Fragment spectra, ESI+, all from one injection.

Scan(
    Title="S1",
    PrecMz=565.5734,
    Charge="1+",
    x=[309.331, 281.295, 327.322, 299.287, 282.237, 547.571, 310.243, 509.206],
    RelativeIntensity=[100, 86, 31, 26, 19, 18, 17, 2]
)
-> Tentatively N-[2-(hexadecanoylamino)ethyl]octadecanamide, CCCCCCCCCCCCCCCCCC(=O)NCCNC(=O)CCCCCCCCCCCCCCC or a related isomer (C36H72N2O2, [M+H]+). This scan alone may not settle the call. (p = 0.69). Retention 4036 s.
Assigned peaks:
  281.295 C18H37N2+
  309.331 C20H41N2+
Possible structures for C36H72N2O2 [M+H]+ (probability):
  N-[2-(hexadecanoylamino)ethyl]octadecanamide, CCCCCCCCCCCCCCCCCC(=O)NCCNC(=O)CCCCCCCCCCCCCCC (0.69)
  not listed (0.31)

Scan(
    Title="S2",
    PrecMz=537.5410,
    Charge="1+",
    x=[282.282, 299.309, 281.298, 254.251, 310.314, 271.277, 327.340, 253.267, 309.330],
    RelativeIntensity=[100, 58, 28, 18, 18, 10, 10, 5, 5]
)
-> C34H69N2O2+; most likely C34H68N2O2 as [M+H]+. No structure assigned. Class: Fatty Acyls. (p = 0.99). Retention 4060 s.
Assigned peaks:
  253.267 C16H33N2+
  254.251 C16H32NO+
  271.277 C16H35N2O+
  281.298 C18H37N2+
  282.282 C18H36NO+
  299.309 C18H39N2O+
  309.330 C20H41N2+
  310.314 C20H40NO+
  327.340 C20H43N2O+
Possible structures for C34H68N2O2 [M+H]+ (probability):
  N-[2-(hexadecanoylamino)ethyl]hexadecanamide, CCCCCCCCCCCCCCCC(=O)NCCNC(=O)CCCCCCCCCCCCCCC (0.30)
  CCCCCCCCCCCCCCCCCC(=O)NCCNC(=O)CCCCCCCCCCCCC (in silico) (0.04)
  not listed (0.66)

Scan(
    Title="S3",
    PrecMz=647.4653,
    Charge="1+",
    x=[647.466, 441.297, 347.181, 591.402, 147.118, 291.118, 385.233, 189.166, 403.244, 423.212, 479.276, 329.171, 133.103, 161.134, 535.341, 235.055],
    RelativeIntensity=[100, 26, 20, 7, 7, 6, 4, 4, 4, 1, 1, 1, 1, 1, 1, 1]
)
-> Tentatively Irgafos 168, CC(C)(C)c1ccc(OP(Oc2ccc(C(C)(C)C)cc2C(C)(C)C)Oc2ccc(C(C)(C)C)cc2C(C)(C)C)c(C(C)(C)C)c1 or a related isomer (C42H63O3P, [M+H]+). (p = 0.61). Retention 4059 s.
Assigned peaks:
  147.118 C11H15+
  189.166 C14H21+
  403.244 C24H36O3P+
  423.212 C26H32O3P+
  479.276 C30H40O3P+ (C12H24 lost)
  591.402 C38H56O3P+ (C4H8 lost)
  647.466 precursor
Possible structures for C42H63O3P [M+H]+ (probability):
  Irgafos 168, CC(C)(C)c1ccc(OP(Oc2ccc(C(C)(C)C)cc2C(C)(C)C)Oc2ccc(C(C)(C)C)cc2C(C)(C)C)c(C(C)(C)C)c1 (0.31)
  tris(3,5-ditert-butylphenyl) phosphite, CC(C)(C)c1cc(OP(Oc2cc(C(C)(C)C)cc(C(C)(C)C)c2)Oc2cc(C(C)(C)C)cc(C(C)(C)C)c2)cc(C(C)(C)C)c1 (0.04)
  not listed (0.65)

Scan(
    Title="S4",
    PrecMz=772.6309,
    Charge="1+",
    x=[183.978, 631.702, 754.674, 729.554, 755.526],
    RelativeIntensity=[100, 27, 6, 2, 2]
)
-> Best ion formula, uncertain: C44H87NO7P+. This scan alone may not settle the call. (p = 0.71). Retention 4074 s.

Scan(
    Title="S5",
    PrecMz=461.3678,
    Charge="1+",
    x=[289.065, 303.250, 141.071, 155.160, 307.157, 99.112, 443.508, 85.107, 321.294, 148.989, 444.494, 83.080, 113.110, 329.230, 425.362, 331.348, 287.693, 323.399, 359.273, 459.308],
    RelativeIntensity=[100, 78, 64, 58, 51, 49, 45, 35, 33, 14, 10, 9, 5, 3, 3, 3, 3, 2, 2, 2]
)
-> The ion is C29H49O4+. This scan alone may not settle the call. Some main peaks are unassigned, so the spectrum may be mixed. Retention 4071 s.

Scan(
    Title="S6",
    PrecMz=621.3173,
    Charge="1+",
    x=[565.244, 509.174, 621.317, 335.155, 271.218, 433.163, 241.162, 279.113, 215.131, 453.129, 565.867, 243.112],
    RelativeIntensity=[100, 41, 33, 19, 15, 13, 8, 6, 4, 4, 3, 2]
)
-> The ion is C33H51O7P2+. This scan alone may not settle the call. Retention 4063 s.

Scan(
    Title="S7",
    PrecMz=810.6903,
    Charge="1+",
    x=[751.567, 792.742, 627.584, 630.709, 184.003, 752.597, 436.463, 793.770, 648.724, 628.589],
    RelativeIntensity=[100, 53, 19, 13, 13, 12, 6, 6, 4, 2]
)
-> Best ion formula, uncertain: C48H92NO8+. This scan alone may not settle the call. Some main peaks are unassigned, so the spectrum may be mixed. Retention 4051 s.

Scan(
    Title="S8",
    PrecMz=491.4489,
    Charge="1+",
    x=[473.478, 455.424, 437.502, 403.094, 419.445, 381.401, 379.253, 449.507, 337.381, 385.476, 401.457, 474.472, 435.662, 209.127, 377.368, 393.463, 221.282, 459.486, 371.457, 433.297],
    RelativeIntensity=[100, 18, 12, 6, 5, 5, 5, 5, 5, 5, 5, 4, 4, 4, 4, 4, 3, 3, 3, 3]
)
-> Best ion formula, uncertain: C30H60NaO3+. This ion alone may not settle the call. Retention 4057 s.

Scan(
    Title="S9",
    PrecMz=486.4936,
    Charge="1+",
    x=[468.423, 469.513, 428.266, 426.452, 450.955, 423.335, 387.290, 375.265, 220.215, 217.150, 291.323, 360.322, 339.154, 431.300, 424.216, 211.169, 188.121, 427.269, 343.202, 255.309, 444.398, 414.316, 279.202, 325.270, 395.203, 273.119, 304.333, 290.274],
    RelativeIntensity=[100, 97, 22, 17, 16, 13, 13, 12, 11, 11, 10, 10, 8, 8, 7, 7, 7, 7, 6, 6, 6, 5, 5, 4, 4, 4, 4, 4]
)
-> Best ion formula, uncertain: C30H64NO3+. This scan alone may not settle the call. Retention 4051 s.

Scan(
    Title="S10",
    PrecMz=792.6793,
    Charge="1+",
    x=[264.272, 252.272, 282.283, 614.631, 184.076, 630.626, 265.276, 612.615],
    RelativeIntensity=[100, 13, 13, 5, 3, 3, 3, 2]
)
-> Likely the lipid HexCer 42:2;O2 (C48H91NO8, [M+H-H2O]+). (p = 0.82). Retention 4056 s.
Assigned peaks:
  252.272 C17H34N+
  264.272 C18H34N+
  282.283 C18H36NO+
  614.631 C42H80NO+ (C6H10O6 lost)

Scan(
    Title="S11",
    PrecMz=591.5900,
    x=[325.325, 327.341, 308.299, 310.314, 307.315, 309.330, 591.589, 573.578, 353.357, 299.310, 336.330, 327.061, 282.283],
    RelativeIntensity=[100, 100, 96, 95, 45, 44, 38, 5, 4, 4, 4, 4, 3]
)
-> Tentatively N-[2-[[(Z)-octadec-9-enoyl]amino]ethyl]octadecanamide, CCCCCCCCC=CCCCCCCCC(=O)NCCNC(=O)CCCCCCCCCCCCCCCCC or a related isomer (C38H74N2O2, [M+H]+). (p = 0.63). Retention 4033 s.
Assigned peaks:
  299.310 C18H39N2O+
  307.315 C20H39N2+
  308.299 C20H38NO+
  309.330 C20H41N2+
  310.314 C20H40NO+
  325.325 C20H41N2O+
  327.341 C20H43N2O+
  353.357 C22H45N2O+
  573.578 C38H73N2O+ (H2O lost)
  591.589 precursor
Possible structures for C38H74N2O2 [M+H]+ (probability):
  N-[2-[[(Z)-octadec-9-enoyl]amino]ethyl]octadecanamide, CCCCCCCCC=CCCCCCCCC(=O)NCCNC(=O)CCCCCCCCCCCCCCCCC (0.63)
  not listed (0.37)

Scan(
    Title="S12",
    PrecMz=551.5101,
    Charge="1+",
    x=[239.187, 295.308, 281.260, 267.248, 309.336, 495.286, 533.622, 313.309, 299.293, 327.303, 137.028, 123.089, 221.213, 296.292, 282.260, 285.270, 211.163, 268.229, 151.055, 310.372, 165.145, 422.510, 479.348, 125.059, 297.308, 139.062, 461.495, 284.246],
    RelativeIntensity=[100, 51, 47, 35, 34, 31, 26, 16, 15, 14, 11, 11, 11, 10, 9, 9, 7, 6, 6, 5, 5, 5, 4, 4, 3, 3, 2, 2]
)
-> The ion is C35H67O4+. This scan alone may not settle the call. Some main peaks are unassigned, so the spectrum may be mixed. Retention 4046 s.

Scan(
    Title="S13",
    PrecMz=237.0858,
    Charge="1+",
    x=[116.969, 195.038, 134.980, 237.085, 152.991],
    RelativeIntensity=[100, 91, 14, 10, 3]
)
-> Probably not a sample metabolite as such: calcium adduct ion, CaC8H21O3S+. (p = 0.93). Retention 4031 s.

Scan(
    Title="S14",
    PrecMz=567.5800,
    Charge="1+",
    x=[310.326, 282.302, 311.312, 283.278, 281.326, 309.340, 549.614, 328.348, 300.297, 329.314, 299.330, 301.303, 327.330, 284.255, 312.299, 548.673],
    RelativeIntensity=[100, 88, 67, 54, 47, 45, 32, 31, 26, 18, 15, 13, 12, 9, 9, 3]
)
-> Best ion formula, uncertain: C36H73N2O2+. What was isolated is the M+2 isotope of that ion. (p = 0.56). Retention 4012 s.

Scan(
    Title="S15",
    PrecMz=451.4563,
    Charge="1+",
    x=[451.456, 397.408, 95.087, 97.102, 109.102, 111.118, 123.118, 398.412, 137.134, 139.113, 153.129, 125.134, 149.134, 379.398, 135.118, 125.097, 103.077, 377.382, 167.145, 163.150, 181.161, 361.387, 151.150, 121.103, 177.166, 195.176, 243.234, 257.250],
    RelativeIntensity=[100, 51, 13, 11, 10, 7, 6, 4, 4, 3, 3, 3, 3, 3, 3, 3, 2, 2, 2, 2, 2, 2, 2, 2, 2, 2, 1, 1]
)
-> Candidate ion formulas, none certain: C30H59O2+ (score 0.53, explains 100%). If C30H59O2+: main product ions: 397.408 C26H53O2+, 379.398 C26H51O+, 377.382 C26H49O+, 181.161 C12H21O+, 167.145 C11H19O+, 163.150 C12H19+, 153.129 C10H17O+, 149.134 C11H17+, 139.113 C9H15O+, 137.134 C10H17+, 135.118 C10H15+, 125.134 C9H17+, 125.097 C8H13O+, 123.118 C9H15+, 111.118 C8H15+, 109.102 C8H13+, 103.077 C5H11O2+, 97.102 C7H13+, 95.087 C7H11+. Retention 4042 s.

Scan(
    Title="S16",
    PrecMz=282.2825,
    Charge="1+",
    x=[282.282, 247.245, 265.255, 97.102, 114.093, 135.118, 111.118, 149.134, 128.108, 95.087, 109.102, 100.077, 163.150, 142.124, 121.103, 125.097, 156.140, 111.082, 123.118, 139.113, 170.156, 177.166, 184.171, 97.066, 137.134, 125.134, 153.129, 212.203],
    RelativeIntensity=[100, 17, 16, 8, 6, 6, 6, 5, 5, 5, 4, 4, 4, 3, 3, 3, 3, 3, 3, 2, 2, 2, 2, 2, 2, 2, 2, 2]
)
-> Tentatively the lipid FA 18:1 amide (C18H35NO, [M+H]+). (p = 0.53). Retention 4030 s.
Assigned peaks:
  95.087 C7H11+ (C11H25NO lost)
  97.066 C6H9O+ (C12H27N lost)
  97.102 C7H13+ (C11H23NO lost)
  100.077 C5H10NO+ (C13H26 lost)
  109.102 C8H13+ (C10H23NO lost)
  111.082 C7H11O+ (C11H25N lost)
  111.118 C8H15+ (C10H21NO lost)
  114.093 C6H12NO+ (C12H24 lost)
  121.103 C9H13+ (C9H23NO lost)
  123.118 C9H15+ (C9H21NO lost)
  125.097 C8H13O+ (C10H23N lost)
  125.134 C9H17+ (C9H19NO lost)
  128.108 C7H14NO+ (C11H22 lost)
  135.118 C10H15+ (C8H21NO lost)
  137.134 C10H17+ (C8H19NO lost)
  139.113 C9H15O+ (C9H21N lost)
  142.124 C8H16NO+ (C10H20 lost)
  149.134 C11H17+ (C7H19NO lost)
  153.129 C10H17O+ (C8H19N lost)
  156.140 C9H18NO+ (C9H18 lost)
  170.156 C10H20NO+ (C8H16 lost)
  184.171 C11H22NO+ (C7H14 lost)
  212.203 C13H26NO+ (C5H10 lost)
  247.245 C18H31+ (H2O + NH3 lost)
  265.255 C18H33O+ (NH3 lost)
  282.282 precursor

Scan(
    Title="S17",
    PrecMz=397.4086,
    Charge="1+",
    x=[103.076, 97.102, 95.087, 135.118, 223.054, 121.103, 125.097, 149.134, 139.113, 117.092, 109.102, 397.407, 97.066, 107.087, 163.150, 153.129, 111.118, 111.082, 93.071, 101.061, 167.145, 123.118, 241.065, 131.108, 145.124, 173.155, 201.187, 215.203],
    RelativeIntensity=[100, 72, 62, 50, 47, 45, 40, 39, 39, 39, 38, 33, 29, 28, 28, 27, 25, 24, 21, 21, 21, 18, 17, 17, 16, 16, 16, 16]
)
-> Best ion formula, uncertain: C26H53O2+. This scan alone may not settle the call. (p = 0.80). Retention 4045 s.
Assigned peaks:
  93.071 C7H9+
  95.087 C7H11+
  97.066 C6H9O+
  97.102 C7H13+
  101.061 C5H9O2+
  103.076 C5H11O2+
  107.087 C8H11+
  109.102 C8H13+
  111.082 C7H11O+
  111.118 C8H15+
  117.092 C6H13O2+
  121.103 C9H13+
  123.118 C9H15+
  125.097 C8H13O+
  131.108 C7H15O2+
  135.118 C10H15+
  139.113 C9H15O+
  145.124 C8H17O2+
  149.134 C11H17+
  153.129 C10H17O+
  163.150 C12H19+
  167.145 C11H19O+
  173.155 C10H21O2+
  201.187 C12H25O2+ (C14H28 lost)
  215.203 C13H27O2+ (C13H26 lost)
  397.407 precursor

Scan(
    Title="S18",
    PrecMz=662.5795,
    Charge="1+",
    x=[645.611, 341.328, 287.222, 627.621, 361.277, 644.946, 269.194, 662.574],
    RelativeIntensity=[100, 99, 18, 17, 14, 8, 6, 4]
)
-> Best ion formula, uncertain: C41H76NO5+. (p = 0.83). Retention 4070 s.
Assigned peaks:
  269.194 C19H25O+
  287.222 C16H31O4+
  341.328 C25H41+
  361.277 C23H37O3+
  662.574 precursor

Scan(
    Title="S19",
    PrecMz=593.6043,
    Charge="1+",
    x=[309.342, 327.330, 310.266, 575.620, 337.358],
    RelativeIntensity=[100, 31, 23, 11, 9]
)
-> Likely CCCCCCCCCCCCCCCCCC(=O)NCCNC(=O)CCCCCCCCCCCCCCCCC or a close isomer (C38H76N2O2, [M+H]+). This scan alone may not settle the call. (p = 0.71). Retention 4064 s.
Assigned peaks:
  327.330 C21H43O2+
  337.358 C22H45N2+
Possible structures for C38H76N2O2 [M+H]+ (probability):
  CCCCCCCCCCCCCCCCCC(=O)NCCNC(=O)CCCCCCCCCCCCCCCCC (0.71)
  not listed (0.29)

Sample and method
Organism: Mus musculus
Mass spectrometer: LTQ Orbitrap Velos
Preparation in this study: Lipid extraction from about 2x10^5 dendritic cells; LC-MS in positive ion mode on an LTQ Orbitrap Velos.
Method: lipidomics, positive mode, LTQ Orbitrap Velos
Time: 12 h
Material: dendritic cells
Treatment: West Nile virus wild type (WNV-NY)
Data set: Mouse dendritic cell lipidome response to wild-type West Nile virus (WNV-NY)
